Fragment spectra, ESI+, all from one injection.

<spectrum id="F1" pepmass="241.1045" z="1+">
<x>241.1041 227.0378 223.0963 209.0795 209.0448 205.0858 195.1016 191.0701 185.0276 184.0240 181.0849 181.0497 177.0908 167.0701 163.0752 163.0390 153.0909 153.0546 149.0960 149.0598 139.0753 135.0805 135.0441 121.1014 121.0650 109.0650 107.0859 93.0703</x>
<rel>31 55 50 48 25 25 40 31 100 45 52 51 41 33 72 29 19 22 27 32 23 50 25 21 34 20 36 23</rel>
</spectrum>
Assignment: Best ion formula, uncertain: C10H18NaO5+. Another ion of the same compound would help confirm this. Estimated probability 0.87. RT = 197 s.
Peak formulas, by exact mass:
- 241.1041 = C10H18NaO5+ precursor
- 209.0795 = C9H14NaO4+ loss of CH4O
- 181.0849 = C8H14NaO3+ loss of C2H4O2
- 167.0701 = C9H11O3+ loss of CH7NaO2
- 163.0752 = C10H11O2+ loss of H7NaO3
- 153.0909 = C9H13O2+ loss of CH5NaO3
- 153.0546 = C8H9O3+ loss of C2H9NaO2
- 149.0960 = C10H13O+ loss of H5NaO4
- 149.0598 = C9H9O2+ loss of CH9NaO3
- 139.0753 = C8H11O2+
- 135.0805 = C9H11O+
- 135.0441 = C8H7O2+
- 121.1014 = C9H13+
- 121.0650 = C8H9O+
- 109.0650 = C7H9O+
- 107.0859 = C8H11+
- 93.0703 = C7H9+

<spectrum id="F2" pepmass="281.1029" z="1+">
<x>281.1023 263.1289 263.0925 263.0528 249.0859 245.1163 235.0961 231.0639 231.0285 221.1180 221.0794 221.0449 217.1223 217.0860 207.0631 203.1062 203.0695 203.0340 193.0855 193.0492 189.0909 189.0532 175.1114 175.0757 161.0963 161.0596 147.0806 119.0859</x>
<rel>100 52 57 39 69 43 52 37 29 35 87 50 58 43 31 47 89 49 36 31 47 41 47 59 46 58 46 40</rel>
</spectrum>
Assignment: Ion formula C14H17O6+; adduct and structure open. Estimated probability 0.94. RT = 194 s.
Peak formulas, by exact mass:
- 281.1023 = C14H17O6+ precursor
- 263.0925 = C14H15O5+ loss of H2O
- 235.0961 = C13H15O4+ loss of CH2O2
- 221.0449 = C11H9O5+ loss of C3H8O
- 217.0860 = C13H13O3+ loss of CH2O2 + H2O
- 203.1062 = C13H15O2+ loss of CH2O4
- 203.0340 = C11H7O4+ loss of C3H10O2
- 193.0855 = C11H13O3+ loss of C3H4O3
- 193.0492 = C10H9O4+ loss of C4H8O2
- 189.0909 = C12H13O2+ loss of C2H4O4
- 175.1114 = C12H15O+
- 175.0757 = C11H11O2+
- 161.0963 = C11H13O+
- 161.0596 = C10H9O2+
- 147.0806 = C10H11O+
- 119.0859 = C9H11+

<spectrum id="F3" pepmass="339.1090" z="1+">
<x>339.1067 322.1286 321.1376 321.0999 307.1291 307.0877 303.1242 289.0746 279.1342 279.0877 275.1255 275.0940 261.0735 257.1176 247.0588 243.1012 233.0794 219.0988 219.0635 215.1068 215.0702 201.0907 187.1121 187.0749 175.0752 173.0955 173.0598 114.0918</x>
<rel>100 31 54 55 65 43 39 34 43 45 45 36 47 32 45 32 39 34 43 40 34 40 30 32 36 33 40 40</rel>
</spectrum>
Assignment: Best ion formula, uncertain: C16H19O8+. A better scan would help confirm this. RT = 193 s

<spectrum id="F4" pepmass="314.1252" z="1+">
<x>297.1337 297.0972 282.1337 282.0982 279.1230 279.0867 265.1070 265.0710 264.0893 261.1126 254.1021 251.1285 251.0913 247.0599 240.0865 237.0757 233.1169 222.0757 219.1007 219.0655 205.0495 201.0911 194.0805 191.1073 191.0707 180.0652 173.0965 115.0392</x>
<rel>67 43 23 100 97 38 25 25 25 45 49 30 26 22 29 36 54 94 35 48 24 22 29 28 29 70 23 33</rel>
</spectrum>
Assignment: Low-mass fragments fit 115.0392 C5H7O3+. Formula: undetermined. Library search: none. RT = 207 s

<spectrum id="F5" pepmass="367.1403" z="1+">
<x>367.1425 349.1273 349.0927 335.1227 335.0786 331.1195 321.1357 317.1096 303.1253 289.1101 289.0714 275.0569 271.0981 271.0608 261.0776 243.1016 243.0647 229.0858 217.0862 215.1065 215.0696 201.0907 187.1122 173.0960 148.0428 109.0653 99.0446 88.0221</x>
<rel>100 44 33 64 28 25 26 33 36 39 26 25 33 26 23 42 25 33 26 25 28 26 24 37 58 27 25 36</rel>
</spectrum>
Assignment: C18H23O8+; most likely C18H22O8 as [M+H]+. No structure assigned. A better scan would help confirm this. Estimated probability 0.85. RT = 196 s.
Peak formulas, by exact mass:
- 367.1425 = C18H23O8+ precursor
- 349.1273 = C18H21O7+ loss of H2O
- 331.1195 = C18H19O6+ loss of 2 H2O
- 321.1357 = C17H21O6+ loss of CH2O2
- 303.1253 = C17H19O5+ loss of CH2O2 + H2O
- 289.0714 = C15H13O6+ loss of C3H10O2
- 271.0981 = C16H15O4+ loss of C2H8O4
- 271.0608 = C15H11O5+ loss of C3H12O3
- 261.0776 = C14H13O5+
- 243.1016 = C15H15O3+
- 229.0858 = C14H13O3+
- 217.0862 = C13H13O3+
- 215.1065 = C14H15O2+
- 201.0907 = C13H13O2+
- 187.1122 = C13H15O+
- 173.0960 = C12H13O+
- 109.0653 = C7H9O+
- 99.0446 = C5H7O2+

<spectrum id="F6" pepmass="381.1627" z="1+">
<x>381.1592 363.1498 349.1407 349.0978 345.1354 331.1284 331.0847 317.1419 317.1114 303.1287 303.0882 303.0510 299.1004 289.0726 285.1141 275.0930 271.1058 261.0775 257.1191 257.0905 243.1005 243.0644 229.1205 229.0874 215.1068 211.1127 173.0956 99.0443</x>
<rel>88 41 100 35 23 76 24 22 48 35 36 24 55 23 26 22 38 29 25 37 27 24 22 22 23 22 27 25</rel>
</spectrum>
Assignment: Formula: undetermined. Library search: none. RT = 207 s

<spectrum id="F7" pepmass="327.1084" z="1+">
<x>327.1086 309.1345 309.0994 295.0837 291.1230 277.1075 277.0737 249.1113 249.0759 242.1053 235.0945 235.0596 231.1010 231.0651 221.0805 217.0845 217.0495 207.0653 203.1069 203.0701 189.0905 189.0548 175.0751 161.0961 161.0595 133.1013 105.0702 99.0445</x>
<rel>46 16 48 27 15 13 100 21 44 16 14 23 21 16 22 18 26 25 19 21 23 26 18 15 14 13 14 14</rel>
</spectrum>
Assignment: C15H20ClN2O4+; most likely C15H19ClN2O4 as [M+H]+. No structure assigned. A better scan would help confirm this. Estimated probability 0.75. RT = 203 s.
Peak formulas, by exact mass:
- 327.1086 = C15H20ClN2O4+ precursor
- 309.0994 = C15H18ClN2O3+ loss of H2O
- 295.0837 = C14H16ClN2O3+ loss of CH4O
- 277.0737 = C14H14ClN2O2+ loss of CH6O2
- 242.1053 = C14H14N2O2+•
- 231.1010 = C14H15O3+ loss of CH5ClN2O
- 231.0651 = C10H14ClNO3+•
- 221.0805 = C12H13O4+
- 217.0495 = C9H12ClNO3+•
- 207.0653 = C11H11O4+
- 203.1069 = C13H15O2+
- 203.0701 = C12H11O3+
- 189.0548 = C11H9O3+
- 175.0751 = C11H11O2+
- 161.0961 = C11H13O+
- 161.0595 = C10H9O2+
- 133.1013 = C10H13+
- 105.0702 = C8H9+
- 99.0445 = C5H7O2+

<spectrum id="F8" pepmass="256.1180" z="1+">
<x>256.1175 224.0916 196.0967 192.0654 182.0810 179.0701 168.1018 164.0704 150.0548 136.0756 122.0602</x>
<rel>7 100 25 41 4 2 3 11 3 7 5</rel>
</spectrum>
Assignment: Likely calcium adduct ion: CaC9H23NO3Na+. Estimated probability 0.58. RT = 207 s

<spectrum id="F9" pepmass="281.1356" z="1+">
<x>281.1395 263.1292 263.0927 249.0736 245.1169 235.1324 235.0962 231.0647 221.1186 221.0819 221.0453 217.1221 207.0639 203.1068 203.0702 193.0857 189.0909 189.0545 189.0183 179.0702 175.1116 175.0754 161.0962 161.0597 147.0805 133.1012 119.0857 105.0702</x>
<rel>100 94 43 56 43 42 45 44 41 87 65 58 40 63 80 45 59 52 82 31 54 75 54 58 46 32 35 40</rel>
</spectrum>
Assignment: Best ion formula, uncertain: C15H21O5+. Estimated probability 0.80. RT = 211 s.
Peak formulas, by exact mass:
- 281.1395 = C15H21O5+ precursor
- 263.1292 = C15H19O4+ loss of H2O
- 245.1169 = C15H17O3+ loss of 2 H2O
- 235.1324 = C14H19O3+ loss of CH2O2
- 235.0962 = C13H15O4+ loss of C2H6O
- 221.1186 = C13H17O3+ loss of C2H4O2
- 221.0819 = C12H13O4+ loss of C3H8O
- 217.1221 = C14H17O2+ loss of CH2O2 + H2O
- 203.1068 = C13H15O2+ loss of C2H6O3
- 203.0702 = C12H11O3+ loss of C3H10O2
- 193.0857 = C11H13O3+ loss of C4H8O2
- 189.0909 = C12H13O2+ loss of C3H8O3
- 179.0702 = C10H11O3+
- 175.1116 = C12H15O+
- 175.0754 = C11H11O2+
- 161.0962 = C11H13O+
- 161.0597 = C10H9O2+
- 147.0805 = C10H11O+
- 133.1012 = C10H13+
- 119.0857 = C9H11+
- 105.0702 = C8H9+

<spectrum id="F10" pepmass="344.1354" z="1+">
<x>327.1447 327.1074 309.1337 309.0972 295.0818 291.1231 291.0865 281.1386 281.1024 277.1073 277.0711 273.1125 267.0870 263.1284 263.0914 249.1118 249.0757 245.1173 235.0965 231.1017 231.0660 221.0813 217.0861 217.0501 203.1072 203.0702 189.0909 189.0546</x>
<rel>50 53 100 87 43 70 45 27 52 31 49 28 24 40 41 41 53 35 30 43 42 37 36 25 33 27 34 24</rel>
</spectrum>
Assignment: Reads as metal adduct ion. Estimated probability 0.56. RT = 200 s

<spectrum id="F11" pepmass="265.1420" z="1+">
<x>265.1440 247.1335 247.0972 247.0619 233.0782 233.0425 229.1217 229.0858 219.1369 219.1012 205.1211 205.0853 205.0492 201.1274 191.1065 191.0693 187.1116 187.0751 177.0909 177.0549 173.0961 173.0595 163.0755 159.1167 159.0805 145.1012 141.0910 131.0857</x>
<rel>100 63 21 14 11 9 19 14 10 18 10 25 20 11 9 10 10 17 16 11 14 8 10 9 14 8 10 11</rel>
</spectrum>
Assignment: Best ion formula, uncertain: C15H21O4+. Estimated probability 0.81. RT = 211 s.
Peak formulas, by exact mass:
- 265.1440 = C15H21O4+ precursor
- 247.1335 = C15H19O3+ loss of H2O
- 229.1217 = C15H17O2+ loss of 2 H2O
- 219.1012 = C13H15O3+ loss of C2H6O
- 205.0853 = C12H13O3+ loss of C3H8O
- 201.1274 = C14H17O+ loss of CH2O2 + H2O
- 191.1065 = C12H15O2+ loss of C3H6O2
- 187.1116 = C13H15O+ loss of C2H6O3
- 187.0751 = C12H11O2+ loss of C3H10O2
- 177.0909 = C11H13O2+ loss of C4H8O2
- 177.0549 = C10H9O3+ loss of C5H12O
- 173.0961 = C12H13O+ loss of C3H8O3
- 163.0755 = C10H11O2+
- 159.1167 = C12H15+
- 159.0805 = C11H11O+
- 145.1012 = C11H13+
- 141.0910 = C8H13O2+
- 131.0857 = C10H11+

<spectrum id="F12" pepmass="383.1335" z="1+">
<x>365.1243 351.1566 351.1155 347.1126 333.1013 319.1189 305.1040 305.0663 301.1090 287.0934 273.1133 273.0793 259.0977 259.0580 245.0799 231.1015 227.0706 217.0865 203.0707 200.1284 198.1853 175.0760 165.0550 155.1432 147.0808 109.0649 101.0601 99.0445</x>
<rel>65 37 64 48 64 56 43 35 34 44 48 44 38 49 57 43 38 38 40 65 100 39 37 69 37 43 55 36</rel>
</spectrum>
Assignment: Best ion formula, uncertain: C18H23O9+. Estimated probability 0.81. RT = 197 s.
Peak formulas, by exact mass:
- 365.1243 = C18H21O8+ loss of H2O
- 347.1126 = C18H19O7+ loss of 2 H2O
- 319.1189 = C17H19O6+ loss of CH2O2 + H2O
- 305.1040 = C16H17O6+ loss of C2H6O3
- 305.0663 = C15H13O7+ loss of C3H10O2
- 301.1090 = C17H17O5+ loss of CH6O4
- 287.0934 = C16H15O5+ loss of C2H8O4
- 273.1133 = C16H17O4+
- 259.0977 = C15H15O4+
- 231.1015 = C14H15O3+
- 217.0865 = C13H13O3+
- 203.0707 = C12H11O3+
- 175.0760 = C11H11O2+
- 165.0550 = C9H9O3+
- 155.1432 = C10H19O+
- 147.0808 = C10H11O+
- 109.0649 = C7H9O+
- 101.0601 = C5H9O2+
- 99.0445 = C5H7O2+

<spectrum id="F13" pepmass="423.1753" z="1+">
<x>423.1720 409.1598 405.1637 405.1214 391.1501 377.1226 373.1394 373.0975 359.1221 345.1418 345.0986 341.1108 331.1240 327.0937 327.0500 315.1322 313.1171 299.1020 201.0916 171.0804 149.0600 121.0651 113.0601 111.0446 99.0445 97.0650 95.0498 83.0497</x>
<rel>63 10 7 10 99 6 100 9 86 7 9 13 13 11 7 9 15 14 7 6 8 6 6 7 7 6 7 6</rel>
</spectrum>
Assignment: Precursor loses CH4O to 391.1501. Low-mass fragments fit 95.0498 C6H7O+, 83.0497 C5H7O+. Formula: undetermined. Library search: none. RT = 194 s

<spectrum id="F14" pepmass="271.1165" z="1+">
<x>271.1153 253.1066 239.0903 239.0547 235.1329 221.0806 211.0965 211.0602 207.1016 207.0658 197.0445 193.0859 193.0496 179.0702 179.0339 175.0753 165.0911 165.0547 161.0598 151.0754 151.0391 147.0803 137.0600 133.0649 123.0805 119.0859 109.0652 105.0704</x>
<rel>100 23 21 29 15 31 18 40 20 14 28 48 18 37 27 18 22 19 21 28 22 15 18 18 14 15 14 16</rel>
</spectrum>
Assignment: Precursor loses H2O to 253.1066, CH4O to 239.0903, C2H4O2 to 211.0965, CH2O2 + H2O to 207.1016. Tentative formulas, best first: C13H19O6+, score 0.78. The first would be C13H18O6 as [M+H]+. If C13H19O6+: fragment formulas: 253.1066 C13H17O5+, 221.0806 C12H13O4+, 211.0965 C11H15O4+, 211.0602 C10H11O5+, 207.1016 C12H15O3+, 207.0658 C11H11O4+, 197.0445 C9H9O5+, 193.0859 C11H13O3+, 193.0496 C10H9O4+, 179.0702 C10H11O3+, 175.0753 C11H11O2+, 165.0911 C10H13O2+, 165.0547 C9H9O3+, 161.0598 C10H9O2+, 151.0754 C9H11O2+, 151.0391 C8H7O3+, 147.0803 C10H11O+, 137.0600 C8H9O2+, 133.0649 C9H9O+, 123.0805 C8H11O+, 119.0859 C9H11+, 109.0652 C7H9O+, 105.0704 C8H9+. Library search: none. RT = 210 s

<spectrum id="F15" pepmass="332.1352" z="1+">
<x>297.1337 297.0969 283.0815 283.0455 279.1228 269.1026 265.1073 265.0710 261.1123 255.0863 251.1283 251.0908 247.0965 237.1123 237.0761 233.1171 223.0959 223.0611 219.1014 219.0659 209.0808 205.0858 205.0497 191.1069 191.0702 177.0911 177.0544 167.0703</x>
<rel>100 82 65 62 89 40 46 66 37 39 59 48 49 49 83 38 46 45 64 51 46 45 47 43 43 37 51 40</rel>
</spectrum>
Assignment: Ion formula C14H22NO8+; adduct and structure open. Estimated probability 0.93. RT = 204 s.
Peak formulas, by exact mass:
- 297.0969 = C14H17O7+ loss of H2O + NH3
- 283.0815 = C13H15O7+ loss of CH7NO
- 269.1026 = C13H17O6+ loss of CH5NO2
- 265.0710 = C13H13O6+ loss of CH9NO2
- 255.0863 = C12H15O6+ loss of C2H7NO2
- 251.0908 = C13H15O5+ loss of CH7NO3
- 237.1123 = C13H17O4+ loss of CH5NO4
- 237.0761 = C12H13O5+ loss of C2H9NO3
- 223.0959 = C12H15O4+
- 223.0611 = C11H11O5+
- 219.1014 = C13H15O3+
- 219.0659 = C12H11O4+
- 209.0808 = C11H13O4+
- 205.0858 = C12H13O3+
- 205.0497 = C11H9O4+
- 191.1069 = C12H15O2+
- 191.0702 = C11H11O3+
- 177.0911 = C11H13O2+
- 177.0544 = C10H9O3+
- 167.0703 = C9H11O3+

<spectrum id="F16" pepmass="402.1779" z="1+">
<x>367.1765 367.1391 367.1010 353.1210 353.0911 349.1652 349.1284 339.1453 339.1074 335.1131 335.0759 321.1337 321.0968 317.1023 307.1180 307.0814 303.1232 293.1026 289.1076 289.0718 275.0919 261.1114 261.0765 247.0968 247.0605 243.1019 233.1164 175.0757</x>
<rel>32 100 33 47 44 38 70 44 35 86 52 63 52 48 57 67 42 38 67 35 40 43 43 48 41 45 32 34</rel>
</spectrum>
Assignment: C18H28NO9+; most likely C18H24O9 as [M+NH4]+. No structure assigned. A better scan would help confirm this. Estimated probability 0.80. RT = 212 s.
Peak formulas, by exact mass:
- 367.1391 = C18H23O8+ loss of H2O + NH3
- 349.1284 = C18H21O7+ loss of 2 H2O + NH3
- 339.1453 = C17H23O7+ loss of CH5NO2
- 339.1074 = C16H19O8+ loss of C2H9NO
- 335.1131 = C17H19O7+ loss of CH9NO2
- 321.1337 = C17H21O6+ loss of CH7NO3
- 321.0968 = C16H17O7+ loss of C2H11NO2
- 317.1023 = C17H17O6+ loss of CH11NO3
- 307.1180 = C16H19O6+ loss of C2H9NO3
- 307.0814 = C15H15O7+ loss of C3H13NO2
- 303.1232 = C17H19O5+ loss of CH9NO4
- 293.1026 = C15H17O6+
- 289.1076 = C16H17O5+
- 289.0718 = C15H13O6+
- 275.0919 = C15H15O5+
- 261.1114 = C15H17O4+
- 243.1019 = C15H15O3+
- 175.0757 = C11H11O2+

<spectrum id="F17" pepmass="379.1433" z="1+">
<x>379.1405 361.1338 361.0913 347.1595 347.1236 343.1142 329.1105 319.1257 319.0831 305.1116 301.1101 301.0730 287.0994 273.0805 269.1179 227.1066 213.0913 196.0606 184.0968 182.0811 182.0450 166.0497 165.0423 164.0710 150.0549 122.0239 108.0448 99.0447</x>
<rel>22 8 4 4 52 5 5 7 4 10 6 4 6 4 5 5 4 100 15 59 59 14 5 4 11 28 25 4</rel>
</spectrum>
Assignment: Likely calcium adduct ion: CaC15H30NO5Cl+. Estimated probability 0.61. RT = 203 s

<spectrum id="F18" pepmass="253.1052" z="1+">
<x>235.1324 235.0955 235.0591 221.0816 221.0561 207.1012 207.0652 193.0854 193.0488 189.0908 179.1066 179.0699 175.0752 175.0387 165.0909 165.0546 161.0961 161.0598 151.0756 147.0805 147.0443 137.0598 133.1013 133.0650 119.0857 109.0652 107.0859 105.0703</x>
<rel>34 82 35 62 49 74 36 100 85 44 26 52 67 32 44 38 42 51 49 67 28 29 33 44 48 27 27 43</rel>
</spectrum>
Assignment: Precursor loses H2O to 235.0955, CH2O2 to 207.1012, C2H4O2 to 193.0854, CH2O2 + H2O to 189.0908. Low-mass fragments fit 133.1013 C10H13+, 107.0859 C8H11+. Tentative formulas, best first: C7H18N4O4P+, score 0.46. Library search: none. RT = 201 s

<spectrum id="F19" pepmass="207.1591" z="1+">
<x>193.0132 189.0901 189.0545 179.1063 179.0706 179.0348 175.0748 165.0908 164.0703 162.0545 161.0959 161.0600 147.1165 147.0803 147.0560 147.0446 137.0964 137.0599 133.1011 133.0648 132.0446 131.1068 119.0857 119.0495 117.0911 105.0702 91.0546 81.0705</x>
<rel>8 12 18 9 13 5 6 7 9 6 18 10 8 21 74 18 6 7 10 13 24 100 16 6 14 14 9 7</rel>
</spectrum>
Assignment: C10H23O4+; most likely C10H22O4 as [M+H]+. No structure assigned. Much of the strong signal is not assigned to this ion. RT = 204 s

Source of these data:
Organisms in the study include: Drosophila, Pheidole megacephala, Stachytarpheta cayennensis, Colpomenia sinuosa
Mass spectrometer: Q Exactive
Run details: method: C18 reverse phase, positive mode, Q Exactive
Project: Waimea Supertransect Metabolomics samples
